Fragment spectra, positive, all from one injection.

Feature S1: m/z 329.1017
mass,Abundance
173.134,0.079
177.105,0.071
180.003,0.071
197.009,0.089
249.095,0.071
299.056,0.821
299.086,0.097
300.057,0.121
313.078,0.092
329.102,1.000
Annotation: C18H17O6+; most likely C18H16O6 as [M+H]+. No structure assigned. Class: Flavonoids. This scan alone may not settle the call. Confidence 0.84. It comes off at 224 s.
Candidates for C18H16O6 [M+H]+, with the chance of each: 4'-Hydroxy-5,6,7-trimethoxyflavone, COc1cc2oc(-c3ccc(O)cc3)cc(=O)c2c(OC)c1OC, p=0.06 | 5-Hydroxy-7,8,4'-trimethoxyflavone, COc1ccc(-c2cc(=O)c3c(O)cc(OC)c(OC)c3o2)cc1, p=0.05 | something else, p=0.89
Annotated peaks: 299.056: C16H11O6+ loss of C2H6 | 329.102: C18H17O6+ (precursor)

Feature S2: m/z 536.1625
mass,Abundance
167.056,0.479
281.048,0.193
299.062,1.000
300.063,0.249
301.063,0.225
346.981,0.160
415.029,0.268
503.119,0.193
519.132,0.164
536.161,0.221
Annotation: Precursor loses NH3 to 519.132. It comes off at 812 s.

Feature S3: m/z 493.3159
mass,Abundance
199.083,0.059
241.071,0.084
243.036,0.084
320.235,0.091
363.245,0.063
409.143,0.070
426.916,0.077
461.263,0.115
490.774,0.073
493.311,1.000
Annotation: Best ion formula, uncertain: C26H46NaO7+. Another ion of the same compound would help confirm this. It comes off at 455 s.

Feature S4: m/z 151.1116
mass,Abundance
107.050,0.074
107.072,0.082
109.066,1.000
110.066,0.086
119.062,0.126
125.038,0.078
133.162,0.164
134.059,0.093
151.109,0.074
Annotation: C10H15O+; most likely C10H14O as [M+H]+. No structure assigned. Some main peaks are unassigned, so the spectrum may be mixed. It comes off at 242 s.

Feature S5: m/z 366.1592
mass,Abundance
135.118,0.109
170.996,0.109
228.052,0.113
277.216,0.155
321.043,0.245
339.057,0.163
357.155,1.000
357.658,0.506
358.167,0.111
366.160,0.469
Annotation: No annotation. It comes off at 301 s.

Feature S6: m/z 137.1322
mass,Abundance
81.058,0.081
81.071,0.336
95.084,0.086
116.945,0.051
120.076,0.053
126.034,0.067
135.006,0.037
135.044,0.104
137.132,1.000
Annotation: Ion formula C10H17+; adduct and structure open. It comes off at 321 s.

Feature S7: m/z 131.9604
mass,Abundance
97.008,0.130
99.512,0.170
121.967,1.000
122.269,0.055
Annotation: Probably not a sample metabolite as such: aluminium adduct ion, AlH2O5Na+. Confidence 0.51. It comes off at 852 s.

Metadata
Source: Citrus sinensis
Mass spectrometer: maXis 4G
Material: leaf
Extract: ethanol (100%)
Data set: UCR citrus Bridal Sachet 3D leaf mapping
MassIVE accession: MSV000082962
